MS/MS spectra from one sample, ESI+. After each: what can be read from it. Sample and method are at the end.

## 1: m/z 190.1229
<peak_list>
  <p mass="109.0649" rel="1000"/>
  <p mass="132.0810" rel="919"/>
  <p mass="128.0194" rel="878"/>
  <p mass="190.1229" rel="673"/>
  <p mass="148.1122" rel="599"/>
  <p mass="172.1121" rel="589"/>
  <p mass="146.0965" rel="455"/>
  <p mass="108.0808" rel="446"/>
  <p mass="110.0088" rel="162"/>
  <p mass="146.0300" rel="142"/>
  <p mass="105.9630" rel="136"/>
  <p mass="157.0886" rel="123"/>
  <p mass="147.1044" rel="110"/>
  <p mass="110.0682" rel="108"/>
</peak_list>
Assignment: C12H16NO+; most likely C12H15NO as [M+H]+. No structure assigned. Confidence 0.88. RT 251 s.
Annotated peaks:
  108.0808 C7H10N+ (C5H6O lost)
  109.0649 C7H9O+ (C5H7N lost)
  132.0810 C9H10N+ (C3H6O lost)
  146.0965 C10H12N+ (C2H4O lost)
  147.1044 C10H13N+•
  148.1122 C10H14N+ (C2H2O lost)
  157.0886 C11H11N+•
  172.1121 C12H14N+ (H2O lost)
  190.1229 C12H16NO+ (precursor)

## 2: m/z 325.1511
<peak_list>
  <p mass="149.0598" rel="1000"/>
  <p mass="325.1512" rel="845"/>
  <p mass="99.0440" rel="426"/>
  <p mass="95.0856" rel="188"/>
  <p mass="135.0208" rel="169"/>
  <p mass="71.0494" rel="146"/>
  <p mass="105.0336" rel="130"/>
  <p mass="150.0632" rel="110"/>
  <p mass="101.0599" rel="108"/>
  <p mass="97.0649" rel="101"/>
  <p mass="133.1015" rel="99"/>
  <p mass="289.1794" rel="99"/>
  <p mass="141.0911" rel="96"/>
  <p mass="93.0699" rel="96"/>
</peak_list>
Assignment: Best ion formula, uncertain: C17H22N2NaO3+. Another ion of the same compound would help confirm this. Confidence 0.64. RT 241 s.
Annotated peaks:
  71.0494 C4H7O+
  93.0699 C7H9+
  95.0856 C7H11+
  97.0649 C6H9O+
  99.0440 C5H7O2+
  101.0599 C5H9O2+
  105.0336 C7H5O+
  133.1015 C10H13+
  141.0911 C8H13O2+
  149.0598 C9H9O2+
  325.1512 C17H22N2NaO3+ (precursor)

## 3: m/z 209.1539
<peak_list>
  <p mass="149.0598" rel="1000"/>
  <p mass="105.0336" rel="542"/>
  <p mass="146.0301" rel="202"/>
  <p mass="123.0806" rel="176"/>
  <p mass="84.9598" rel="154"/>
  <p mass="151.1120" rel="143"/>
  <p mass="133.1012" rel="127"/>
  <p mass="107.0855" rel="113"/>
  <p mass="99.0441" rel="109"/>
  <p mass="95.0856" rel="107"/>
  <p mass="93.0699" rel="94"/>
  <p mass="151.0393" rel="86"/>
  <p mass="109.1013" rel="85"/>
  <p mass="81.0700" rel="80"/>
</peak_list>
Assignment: Best ion formula, uncertain: C13H21O2+. Much of the strong signal is not assigned to this ion. RT 241 s.

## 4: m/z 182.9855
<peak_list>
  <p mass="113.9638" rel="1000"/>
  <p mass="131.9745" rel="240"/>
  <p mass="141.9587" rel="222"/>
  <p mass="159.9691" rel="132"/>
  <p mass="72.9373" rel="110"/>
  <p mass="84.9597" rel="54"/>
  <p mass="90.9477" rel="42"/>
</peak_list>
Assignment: Reads as inorganic or metal-containing ion. Confidence 0.80. RT 254 s.

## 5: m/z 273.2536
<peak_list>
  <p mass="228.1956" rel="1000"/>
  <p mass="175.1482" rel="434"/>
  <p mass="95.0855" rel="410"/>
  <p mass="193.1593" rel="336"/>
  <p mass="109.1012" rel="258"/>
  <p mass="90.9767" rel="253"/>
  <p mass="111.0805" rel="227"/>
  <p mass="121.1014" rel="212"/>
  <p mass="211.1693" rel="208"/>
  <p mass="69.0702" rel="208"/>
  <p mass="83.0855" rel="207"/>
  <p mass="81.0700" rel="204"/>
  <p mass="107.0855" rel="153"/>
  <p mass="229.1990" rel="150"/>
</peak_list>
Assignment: Losses from the precursor: C2H7N to 228.1956. Fragments with one fitting formula: 109.1012 C8H13+, 95.0855 C7H11+, 83.0855 C6H11+, 81.0700 C6H9+, 69.0702 C5H9+. Tentative formulas, best first: C15H33N2O2+ (score 0.21, explains 69%). RT 247 s.

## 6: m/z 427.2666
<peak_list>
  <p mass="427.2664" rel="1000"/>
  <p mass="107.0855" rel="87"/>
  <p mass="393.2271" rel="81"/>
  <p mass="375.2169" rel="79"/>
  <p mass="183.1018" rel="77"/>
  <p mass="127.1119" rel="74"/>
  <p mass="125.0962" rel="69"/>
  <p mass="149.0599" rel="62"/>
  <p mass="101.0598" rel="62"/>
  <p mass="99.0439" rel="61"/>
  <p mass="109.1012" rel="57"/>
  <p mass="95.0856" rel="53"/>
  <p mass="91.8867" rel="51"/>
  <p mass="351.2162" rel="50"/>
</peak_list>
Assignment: C21H40NaO7+; most likely C21H40O7 as [M+Na]+. No structure assigned. Likely class: Fatty Acyls. Another ion of the same compound would help confirm this. Confidence 0.89. RT 249 s.
Annotated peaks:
  95.0856 C7H11+
  99.0439 C5H7O2+
  101.0598 C5H9O2+
  107.0855 C8H11+
  109.1012 C8H13+
  125.0962 C8H13O+
  127.1119 C8H15O+
  149.0599 C9H9O2+
  183.1018 C10H15O3+
  427.2664 C21H40NaO7+ (precursor)

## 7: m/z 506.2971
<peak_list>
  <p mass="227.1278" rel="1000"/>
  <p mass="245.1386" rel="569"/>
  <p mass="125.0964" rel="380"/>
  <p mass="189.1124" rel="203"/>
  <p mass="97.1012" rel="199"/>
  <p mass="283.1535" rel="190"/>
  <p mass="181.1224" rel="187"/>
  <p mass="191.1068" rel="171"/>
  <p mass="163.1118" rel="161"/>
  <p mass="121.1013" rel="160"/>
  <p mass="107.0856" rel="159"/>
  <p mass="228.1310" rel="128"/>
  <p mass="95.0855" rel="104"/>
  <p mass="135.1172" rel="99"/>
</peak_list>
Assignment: Best ion formula, uncertain: C24H44NO10+. Confidence 0.88. RT 244 s.
Annotated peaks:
  95.0855 C7H11+
  97.1012 C7H13+
  107.0856 C8H11+
  121.1013 C9H13+
  125.0964 C8H13O+
  135.1172 C10H15+
  163.1118 C11H15O+
  181.1224 C11H17O2+
  189.1124 C9H17O4+
  191.1068 C12H15O2+
  227.1278 C12H19O4+
  245.1386 C12H21O5+
  283.1535 C15H23O5+

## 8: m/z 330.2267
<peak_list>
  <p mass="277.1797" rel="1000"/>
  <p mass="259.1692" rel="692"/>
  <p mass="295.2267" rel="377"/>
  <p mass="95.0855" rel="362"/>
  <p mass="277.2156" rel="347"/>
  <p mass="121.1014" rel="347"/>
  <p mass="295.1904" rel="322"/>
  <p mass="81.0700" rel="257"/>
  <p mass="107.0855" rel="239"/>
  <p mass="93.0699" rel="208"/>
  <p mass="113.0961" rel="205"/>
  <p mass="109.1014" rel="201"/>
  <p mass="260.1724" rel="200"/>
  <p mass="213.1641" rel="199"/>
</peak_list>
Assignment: C17H32NO5+; most likely C17H28O5 as [M+NH4]+. No structure assigned. Confidence 0.88. RT 252 s.
Annotated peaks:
  81.0700 C6H9+
  93.0699 C7H9+
  95.0855 C7H11+
  107.0855 C8H11+
  109.1014 C8H13+
  113.0961 C7H13O+
  121.1014 C9H13+
  213.1641 C16H21+
  259.1692 C17H23O2+ (H9NO3 lost)
  277.1797 C17H25O3+ (2 H2O + NH3 lost)
  295.1904 C17H27O4+ (H2O + NH3 lost)

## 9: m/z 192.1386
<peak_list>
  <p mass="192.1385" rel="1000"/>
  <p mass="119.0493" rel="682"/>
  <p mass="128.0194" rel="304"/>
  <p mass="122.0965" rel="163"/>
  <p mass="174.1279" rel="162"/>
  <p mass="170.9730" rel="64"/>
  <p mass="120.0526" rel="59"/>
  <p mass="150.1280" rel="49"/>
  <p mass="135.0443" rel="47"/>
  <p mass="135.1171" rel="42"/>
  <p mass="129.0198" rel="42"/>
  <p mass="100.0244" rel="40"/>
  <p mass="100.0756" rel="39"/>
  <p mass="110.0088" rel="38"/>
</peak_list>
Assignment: C12H18NO+; most likely C12H17NO as [M+H]+. No structure assigned. Confidence 0.75. RT 240 s.
Ranked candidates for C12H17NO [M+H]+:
  DEET, CCN(CC)C(=O)c1cccc(C)c1: 36%
  N,N-diethyl-4-methylbenzamide, CCN(CC)C(=O)c1ccc(C)cc1: 7%
  not listed: 57%
Annotated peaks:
  100.0756 C5H10NO+ (C7H8 lost)
  119.0493 C8H7O+ (C4H11N lost)
  122.0965 C8H12N+ (C4H6O lost)
  135.1171 C10H15+ (C2H3NO lost)
  150.1280 C10H16N+ (C2H2O lost)
  174.1279 C12H16N+ (H2O lost)
  192.1385 C12H18NO+ (precursor)

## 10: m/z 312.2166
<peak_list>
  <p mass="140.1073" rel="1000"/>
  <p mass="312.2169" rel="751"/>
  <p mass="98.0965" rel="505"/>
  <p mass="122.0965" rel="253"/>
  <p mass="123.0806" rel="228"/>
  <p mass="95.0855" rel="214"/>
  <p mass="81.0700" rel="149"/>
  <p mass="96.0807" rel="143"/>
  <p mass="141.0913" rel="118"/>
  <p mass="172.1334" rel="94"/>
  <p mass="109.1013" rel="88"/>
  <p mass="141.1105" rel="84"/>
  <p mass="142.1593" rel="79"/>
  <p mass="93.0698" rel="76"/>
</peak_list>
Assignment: Best ion formula, uncertain: C17H30NO4+. This scan alone may not settle the call. Confidence 0.88. RT 234 s.
Annotated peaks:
  81.0700 C6H9+
  93.0698 C7H9+
  95.0855 C7H11+
  96.0807 C6H10N+
  98.0965 C6H12N+
  109.1013 C8H13+
  122.0965 C8H12N+
  123.0806 C8H11O+
  140.1073 C8H14NO+
  141.0913 C8H13O2+
  142.1593 C9H20N+
  172.1334 C9H18NO2+
  312.2169 C17H30NO4+ (precursor)

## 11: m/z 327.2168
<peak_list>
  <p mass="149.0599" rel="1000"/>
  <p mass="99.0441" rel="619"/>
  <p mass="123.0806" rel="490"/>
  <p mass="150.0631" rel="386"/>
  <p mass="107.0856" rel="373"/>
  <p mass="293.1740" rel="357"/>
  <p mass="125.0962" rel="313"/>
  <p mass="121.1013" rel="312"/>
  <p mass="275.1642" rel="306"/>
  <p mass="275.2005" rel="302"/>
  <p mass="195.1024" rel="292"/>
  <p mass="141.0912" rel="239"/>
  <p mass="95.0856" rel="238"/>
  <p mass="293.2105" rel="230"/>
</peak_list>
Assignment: Best ion formula, uncertain: C18H31O5+. This scan alone may not settle the call. Confidence 0.86. RT 243 s.
Annotated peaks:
  95.0856 C7H11+
  99.0441 C5H7O2+
  107.0856 C8H11+
  121.1013 C9H13+
  123.0806 C8H11O+
  125.0962 C8H13O+
  141.0912 C8H13O2+
  149.0599 C9H9O2+
  195.1024 C11H15O3+
  275.1642 C17H23O3+ (CH8O2 lost)
  293.1740 C17H25O4+ (CH6O lost)

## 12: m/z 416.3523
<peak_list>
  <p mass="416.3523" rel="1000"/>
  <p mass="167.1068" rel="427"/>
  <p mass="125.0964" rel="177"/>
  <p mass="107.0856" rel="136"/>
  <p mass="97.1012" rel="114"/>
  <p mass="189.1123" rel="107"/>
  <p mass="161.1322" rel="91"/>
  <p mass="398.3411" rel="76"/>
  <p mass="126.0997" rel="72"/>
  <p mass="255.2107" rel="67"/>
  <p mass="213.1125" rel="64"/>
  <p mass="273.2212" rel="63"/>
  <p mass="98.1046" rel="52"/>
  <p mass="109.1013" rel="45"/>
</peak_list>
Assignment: Tentatively Tomatidine, CC1CCC2(NC1)OC1CC3C4CCC5CC(O)CCC5(C)C4CCC3(C)C1C2C or a related isomer (C27H45NO2, [M+H]+). Confidence 0.68. RT 242 s.
Ranked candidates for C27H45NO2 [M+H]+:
  Tomatidine, CC1CCC2(NC1)OC1CC3C4CCC5CC(O)CCC5(C)C4CCC3(C)C1C2C: 18%
  C=C(CN)CCC1OC2CC3C4CCC5CC(O)CCC5(C)C4CCC3(C)C2C1C: 3%
  not listed: 79%
Annotated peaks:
  97.1012 C7H13+
  107.0856 C8H11+
  109.1013 C8H13+
  125.0964 C8H13O+
  161.1322 C12H17+
  167.1068 C10H15O2+
  255.2107 C19H27+
  273.2212 C19H29O+
  398.3411 C27H44NO+ (H2O lost)
  416.3523 C27H46NO2+ (precursor)

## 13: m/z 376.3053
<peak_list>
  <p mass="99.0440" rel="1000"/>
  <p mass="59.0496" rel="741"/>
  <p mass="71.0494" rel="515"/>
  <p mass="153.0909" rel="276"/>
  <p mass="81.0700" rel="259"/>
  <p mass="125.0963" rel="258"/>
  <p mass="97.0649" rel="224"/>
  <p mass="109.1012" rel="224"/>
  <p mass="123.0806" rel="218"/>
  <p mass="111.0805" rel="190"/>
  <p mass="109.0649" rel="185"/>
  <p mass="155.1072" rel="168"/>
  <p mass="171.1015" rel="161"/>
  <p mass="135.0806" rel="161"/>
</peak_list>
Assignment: C20H42NO5+; most likely C20H38O5 as [M+NH4]+. No structure assigned. Confidence 0.79. RT 233 s.
Annotated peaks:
  59.0496 C3H7O+
  71.0494 C4H7O+
  81.0700 C6H9+
  97.0649 C6H9O+
  99.0440 C5H7O2+
  109.0649 C7H9O+
  109.1012 C8H13+
  111.0805 C7H11O+
  123.0806 C8H11O+
  125.0963 C8H13O+
  135.0806 C9H11O+
  153.0909 C9H13O2+
  155.1072 C9H15O2+
  171.1015 C9H15O3+

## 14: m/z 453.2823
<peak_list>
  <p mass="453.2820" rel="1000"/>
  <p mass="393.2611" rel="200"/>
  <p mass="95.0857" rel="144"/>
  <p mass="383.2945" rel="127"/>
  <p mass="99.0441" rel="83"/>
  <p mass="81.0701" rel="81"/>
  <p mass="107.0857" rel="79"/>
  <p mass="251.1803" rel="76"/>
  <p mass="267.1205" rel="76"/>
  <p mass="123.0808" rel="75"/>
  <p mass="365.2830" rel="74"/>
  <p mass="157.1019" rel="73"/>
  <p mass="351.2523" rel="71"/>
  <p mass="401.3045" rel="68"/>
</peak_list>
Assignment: Losses from the precursor: C2H4O2 to 393.2611. Tentative formulas, best first: C29H41O2S+ (score 0.67, explains 77%). If C29H41O2S+: fragments: 393.2611 C27H37S+, 383.2945 C26H39O2+, 365.2830 C26H37O+, 267.1205 C18H19S+, 251.1803 C19H23+, 157.1019 C12H13+, 123.0808 C8H11O+, 107.0857 C8H11+, 99.0441 C5H7O2+, 95.0857 C7H11+, 81.0701 C6H9+. RT 237 s.

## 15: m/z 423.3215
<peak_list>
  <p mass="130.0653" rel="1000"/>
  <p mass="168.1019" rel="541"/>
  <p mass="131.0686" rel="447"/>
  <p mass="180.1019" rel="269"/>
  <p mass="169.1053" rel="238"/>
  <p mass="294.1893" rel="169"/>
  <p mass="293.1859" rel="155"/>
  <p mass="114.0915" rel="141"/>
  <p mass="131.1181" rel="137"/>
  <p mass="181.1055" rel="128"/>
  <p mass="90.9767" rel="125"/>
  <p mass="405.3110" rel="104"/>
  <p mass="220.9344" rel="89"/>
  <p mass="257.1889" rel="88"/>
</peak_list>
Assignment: Best ion formula, uncertain: C24H43N2O4+. This scan alone may not settle the call. Confidence 0.75. RT 253 s.
Annotated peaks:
  114.0915 C6H12NO+
  130.0653 C9H8N+
  131.1181 C6H15N2O+
  168.1019 C9H14NO2+
  180.1019 C10H14NO2+
  293.1859 C16H25N2O3+
  405.3110 C24H41N2O3+ (H2O lost)

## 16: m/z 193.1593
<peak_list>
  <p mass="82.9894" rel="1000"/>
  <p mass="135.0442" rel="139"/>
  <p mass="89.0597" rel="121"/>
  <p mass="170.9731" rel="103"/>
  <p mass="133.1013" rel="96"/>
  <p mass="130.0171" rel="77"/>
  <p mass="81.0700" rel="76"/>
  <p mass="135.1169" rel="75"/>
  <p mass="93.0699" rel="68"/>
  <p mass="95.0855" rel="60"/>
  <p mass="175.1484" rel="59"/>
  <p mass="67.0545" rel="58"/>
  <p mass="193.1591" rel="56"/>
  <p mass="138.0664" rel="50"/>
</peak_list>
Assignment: Best ion formula, uncertain: C13H21O+. This scan alone may not settle the call. Much of the strong signal is not assigned to this ion. RT 252 s.

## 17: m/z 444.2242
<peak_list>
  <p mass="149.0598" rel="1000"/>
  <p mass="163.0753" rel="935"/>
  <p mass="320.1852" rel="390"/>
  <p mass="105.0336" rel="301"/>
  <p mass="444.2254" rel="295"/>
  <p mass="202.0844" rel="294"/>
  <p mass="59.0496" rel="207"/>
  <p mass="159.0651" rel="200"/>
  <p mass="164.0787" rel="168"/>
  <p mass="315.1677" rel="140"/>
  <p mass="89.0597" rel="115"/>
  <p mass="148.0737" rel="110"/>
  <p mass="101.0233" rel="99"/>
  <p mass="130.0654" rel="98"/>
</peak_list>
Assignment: Best ion formula, uncertain: C21H34NO9+. This scan alone may not settle the call. Confidence 0.73. RT 255 s.
Annotated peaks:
  59.0496 C3H7O+
  89.0597 C4H9O2+
  101.0233 C4H5O3+
  105.0336 C7H5O+
  149.0598 C9H9O2+
  159.0651 C7H11O4+
  163.0753 C10H11O2+
  315.1677 C15H25NO6+•
  320.1852 C18H26NO4+
  444.2254 C21H34NO9+ (precursor)

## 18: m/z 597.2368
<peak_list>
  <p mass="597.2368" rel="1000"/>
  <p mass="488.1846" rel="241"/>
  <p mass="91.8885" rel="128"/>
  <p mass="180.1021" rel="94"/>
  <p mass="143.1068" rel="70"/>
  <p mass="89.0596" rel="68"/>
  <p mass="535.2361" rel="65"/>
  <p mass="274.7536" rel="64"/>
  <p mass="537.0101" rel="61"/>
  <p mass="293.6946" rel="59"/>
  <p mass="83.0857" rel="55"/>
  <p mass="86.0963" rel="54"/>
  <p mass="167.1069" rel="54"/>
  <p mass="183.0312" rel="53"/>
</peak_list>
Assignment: Likely para-Hydroxyatorvastatin, CC(C)c1c(C(=O)Nc2ccc(O)cc2)c(-c2ccccc2)c(-c2ccc(F)cc2)n1CCC(O)CC(O)CC(=O)O (C33H35FN2O6, [M+Na]+). Another ion of the same compound would help confirm this. Confidence 0.78. RT 249 s.
Annotated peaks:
  83.0857 C6H11+
  86.0963 C5H12N+
  143.1068 C8H15O2+
  167.1069 C10H15O2+
  180.1021 C10H14NO2+
  535.2361 C32H33FN2NaO3+ (CH2O3 lost)
  597.2368 C33H35FN2NaO6+ (precursor)

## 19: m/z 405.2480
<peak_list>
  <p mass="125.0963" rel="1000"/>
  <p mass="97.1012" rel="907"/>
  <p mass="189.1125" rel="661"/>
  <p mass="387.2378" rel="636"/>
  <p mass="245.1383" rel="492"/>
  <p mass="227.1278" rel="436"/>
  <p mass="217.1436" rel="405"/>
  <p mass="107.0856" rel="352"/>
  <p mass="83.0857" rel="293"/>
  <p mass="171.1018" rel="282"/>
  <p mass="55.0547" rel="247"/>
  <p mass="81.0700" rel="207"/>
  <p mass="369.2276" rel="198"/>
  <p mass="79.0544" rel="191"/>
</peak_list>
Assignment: Best ion formula, uncertain: C20H37O8+. RT 235 s.
Annotated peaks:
  55.0547 C4H7+
  79.0544 C6H7+
  81.0700 C6H9+
  83.0857 C6H11+
  97.1012 C7H13+
  107.0856 C8H11+
  125.0963 C8H13O+
  171.1018 C9H15O3+
  189.1125 C9H17O4+
  217.1436 C11H21O4+
  227.1278 C12H19O4+
  245.1383 C12H21O5+
  369.2276 C20H33O6+ (2 H2O lost)
  387.2378 C20H35O7+ (H2O lost)

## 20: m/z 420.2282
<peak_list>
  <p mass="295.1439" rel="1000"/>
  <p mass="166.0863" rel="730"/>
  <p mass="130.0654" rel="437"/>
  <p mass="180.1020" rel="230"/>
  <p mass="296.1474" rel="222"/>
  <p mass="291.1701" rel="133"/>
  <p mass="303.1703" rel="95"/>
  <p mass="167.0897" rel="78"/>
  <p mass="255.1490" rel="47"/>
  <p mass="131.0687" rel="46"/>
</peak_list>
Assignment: Best ion formula, uncertain: C25H30N3O3+. Confidence 0.61. RT 251 s.
Annotated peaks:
  130.0654 C9H8N+
  166.0863 C9H12NO2+
  180.1020 C10H14NO2+
  255.1490 C16H19N2O+
  291.1701 C16H23N2O3+
  295.1439 C18H19N2O2+
  303.1703 C17H23N2O3+

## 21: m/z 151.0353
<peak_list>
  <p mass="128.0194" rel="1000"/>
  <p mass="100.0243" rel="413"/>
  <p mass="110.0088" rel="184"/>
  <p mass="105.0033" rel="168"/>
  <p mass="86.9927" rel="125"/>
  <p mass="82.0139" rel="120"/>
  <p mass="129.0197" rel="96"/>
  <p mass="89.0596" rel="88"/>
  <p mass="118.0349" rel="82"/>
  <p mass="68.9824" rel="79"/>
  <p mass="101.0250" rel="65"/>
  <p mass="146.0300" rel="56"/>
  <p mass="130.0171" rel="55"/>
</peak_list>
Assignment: Likely magnesium adduct ion: MgC5H7N2O2+. Confidence 0.79. RT 255 s.

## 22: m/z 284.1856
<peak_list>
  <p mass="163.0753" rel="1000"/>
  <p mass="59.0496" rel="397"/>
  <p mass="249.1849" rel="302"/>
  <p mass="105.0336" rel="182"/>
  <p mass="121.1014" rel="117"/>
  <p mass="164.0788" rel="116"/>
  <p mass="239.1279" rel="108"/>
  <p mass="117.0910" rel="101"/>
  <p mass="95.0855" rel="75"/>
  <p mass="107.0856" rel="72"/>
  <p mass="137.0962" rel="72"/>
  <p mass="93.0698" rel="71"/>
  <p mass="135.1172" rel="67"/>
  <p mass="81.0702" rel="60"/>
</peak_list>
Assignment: C15H26NO4+; most likely C15H22O4 as [M+NH4]+. No structure assigned. Much of the strong signal is not assigned to this ion. RT 235 s.

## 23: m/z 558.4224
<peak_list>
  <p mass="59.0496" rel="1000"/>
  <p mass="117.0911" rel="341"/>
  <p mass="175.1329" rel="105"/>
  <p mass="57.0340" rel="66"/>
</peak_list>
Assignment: Likely PPG (9), CC(O)COC(C)COC(C)COC(C)COC(C)COC(C)COC(C)COC(C)COC(C)CO (C27H56O10, [M+NH4]+). Likely class: Organooxygen compounds. Confidence 0.89. RT 253 s.
Ranked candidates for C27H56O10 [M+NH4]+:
  PPG (9), CC(O)COC(C)COC(C)COC(C)COC(C)COC(C)COC(C)COC(C)COC(C)CO: 89%
  not listed: 11%
Annotated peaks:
  57.0340 C3H5O+
  59.0496 C3H7O+
  117.0911 C6H13O2+
  175.1329 C9H19O3+

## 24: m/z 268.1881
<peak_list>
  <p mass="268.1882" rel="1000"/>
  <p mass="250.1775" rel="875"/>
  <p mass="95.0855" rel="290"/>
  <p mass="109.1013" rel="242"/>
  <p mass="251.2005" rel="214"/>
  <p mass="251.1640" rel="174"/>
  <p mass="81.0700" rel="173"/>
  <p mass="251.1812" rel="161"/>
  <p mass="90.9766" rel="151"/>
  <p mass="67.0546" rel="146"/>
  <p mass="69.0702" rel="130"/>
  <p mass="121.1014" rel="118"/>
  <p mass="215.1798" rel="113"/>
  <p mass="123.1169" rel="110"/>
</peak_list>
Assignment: Losses from the precursor: H2O to 250.1775. Fragments with one fitting formula: 69.0702 C5H9+, 67.0546 C5H7+. Tentative formulas, best first: C13H27NNaO3+ (score 0.29, explains 71%). RT 252 s.

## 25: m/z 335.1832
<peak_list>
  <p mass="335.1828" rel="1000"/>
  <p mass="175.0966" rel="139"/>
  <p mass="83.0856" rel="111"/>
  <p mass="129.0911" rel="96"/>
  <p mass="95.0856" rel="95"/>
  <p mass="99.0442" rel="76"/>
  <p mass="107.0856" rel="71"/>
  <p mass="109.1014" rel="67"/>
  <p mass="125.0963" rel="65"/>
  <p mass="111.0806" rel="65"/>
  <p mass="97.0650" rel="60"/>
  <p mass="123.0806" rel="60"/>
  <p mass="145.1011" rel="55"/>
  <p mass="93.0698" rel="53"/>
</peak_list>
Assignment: C17H28NaO5+; most likely C17H28O5 as [M+Na]+. No structure assigned. This scan alone may not settle the call. Confidence 0.75. RT 252 s.
Annotated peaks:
  83.0856 C6H11+
  93.0698 C7H9+
  95.0856 C7H11+
  97.0650 C6H9O+
  99.0442 C5H7O2+
  107.0856 C8H11+
  109.1014 C8H13+
  111.0806 C7H11O+
  123.0806 C8H11O+
  125.0963 C8H13O+
  129.0911 C7H13O2+
  145.1011 C11H13+
  175.0966 C8H15O4+
  335.1828 C17H28NaO5+ (precursor)

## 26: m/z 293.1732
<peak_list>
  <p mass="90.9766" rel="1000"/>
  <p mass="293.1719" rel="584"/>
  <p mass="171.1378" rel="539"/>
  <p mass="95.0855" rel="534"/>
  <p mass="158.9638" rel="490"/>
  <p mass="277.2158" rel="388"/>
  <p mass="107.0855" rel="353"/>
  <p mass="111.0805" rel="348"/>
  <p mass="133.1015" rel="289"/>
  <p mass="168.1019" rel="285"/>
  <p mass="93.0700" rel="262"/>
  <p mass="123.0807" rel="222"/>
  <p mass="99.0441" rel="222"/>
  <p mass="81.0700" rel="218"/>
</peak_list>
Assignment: Best ion formula, uncertain: C15H26NaO4+. Another ion of the same compound would help confirm this. Confidence 0.89. RT 243 s.
Annotated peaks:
  81.0700 C6H9+
  93.0700 C7H9+
  95.0855 C7H11+
  99.0441 C5H7O2+
  107.0855 C8H11+
  111.0805 C7H11O+
  123.0807 C8H11O+
  133.1015 C10H13+
  171.1378 C10H19O2+
  293.1719 C15H26NaO4+ (precursor)

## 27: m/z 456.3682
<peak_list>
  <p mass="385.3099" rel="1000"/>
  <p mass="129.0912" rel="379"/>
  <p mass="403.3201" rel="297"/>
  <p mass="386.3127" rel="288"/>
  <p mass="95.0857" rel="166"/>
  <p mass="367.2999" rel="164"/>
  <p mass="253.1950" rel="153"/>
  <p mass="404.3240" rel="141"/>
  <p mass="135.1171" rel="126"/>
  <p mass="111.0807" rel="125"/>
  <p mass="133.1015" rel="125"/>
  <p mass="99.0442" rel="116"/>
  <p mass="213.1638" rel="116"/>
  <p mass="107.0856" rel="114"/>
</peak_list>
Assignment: Tentatively CC(O)C(O)CCC(C)C1CCC2C3C(O)CC4CC(O)CCC4(C)C3CC(O)C12C or a related isomer (C26H46O5, [M+NH4]+). Confidence 0.52. RT 251 s.
Ranked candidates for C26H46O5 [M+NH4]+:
  CC(O)C(O)CCC(C)C1CCC2C3C(O)CC4CC(O)CCC4(C)C3CC(O)C12C: 22%
  CC(CCC(O)CCO)C1CCC2C3C(O)CC4CC(O)CCC4(C)C3CC(O)C12C: 13%
  not listed: 65%
Annotated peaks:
  95.0857 C7H11+
  99.0442 C5H7O2+
  107.0856 C8H11+
  111.0807 C7H11O+
  129.0912 C7H13O2+
  133.1015 C10H13+
  135.1171 C10H15+
  213.1638 C16H21+
  367.2999 C26H39O+ (H11NO4 lost)
  385.3099 C26H41O2+ (H9NO3 lost)
  403.3201 C26H43O3+ (2 H2O + NH3 lost)

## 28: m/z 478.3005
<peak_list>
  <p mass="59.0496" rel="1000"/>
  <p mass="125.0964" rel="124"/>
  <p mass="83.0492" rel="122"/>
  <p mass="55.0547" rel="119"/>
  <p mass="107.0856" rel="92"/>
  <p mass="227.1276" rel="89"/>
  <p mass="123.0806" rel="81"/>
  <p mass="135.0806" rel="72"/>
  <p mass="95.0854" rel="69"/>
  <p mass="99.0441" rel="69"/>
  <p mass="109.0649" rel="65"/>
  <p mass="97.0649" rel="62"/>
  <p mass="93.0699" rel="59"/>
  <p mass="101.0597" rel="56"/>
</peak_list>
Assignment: C23H44NO9+; most likely C23H40O9 as [M+NH4]+. No structure assigned. Confidence 0.84. RT 241 s.
Annotated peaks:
  55.0547 C4H7+
  59.0496 C3H7O+
  83.0492 C5H7O+
  93.0699 C7H9+
  95.0854 C7H11+
  97.0649 C6H9O+
  99.0441 C5H7O2+
  101.0597 C5H9O2+
  107.0856 C8H11+
  109.0649 C7H9O+
  123.0806 C8H11O+
  125.0964 C8H13O+
  135.0806 C9H11O+
  227.1276 C12H19O4+

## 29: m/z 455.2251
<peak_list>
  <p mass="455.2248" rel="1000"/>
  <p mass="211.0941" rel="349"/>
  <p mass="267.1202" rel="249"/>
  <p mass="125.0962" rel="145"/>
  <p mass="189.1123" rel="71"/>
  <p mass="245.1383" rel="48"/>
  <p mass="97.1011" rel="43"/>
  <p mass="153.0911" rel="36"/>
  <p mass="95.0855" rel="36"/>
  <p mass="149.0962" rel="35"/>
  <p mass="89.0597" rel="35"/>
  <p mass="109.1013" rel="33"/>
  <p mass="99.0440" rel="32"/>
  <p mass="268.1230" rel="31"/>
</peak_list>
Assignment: Best ion formula, uncertain: C21H36NaO9+. RT 240 s.
Annotated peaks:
  89.0597 C4H9O2+
  95.0855 C7H11+
  97.1011 C7H13+
  99.0440 C5H7O2+
  109.1013 C8H13+
  125.0962 C8H13O+
  149.0962 C10H13O+
  153.0911 C9H13O2+
  189.1123 C9H17O4+
  211.0941 C9H16NaO4+
  245.1383 C12H21O5+
  267.1202 C12H20NaO5+
  455.2248 C21H36NaO9+ (precursor)
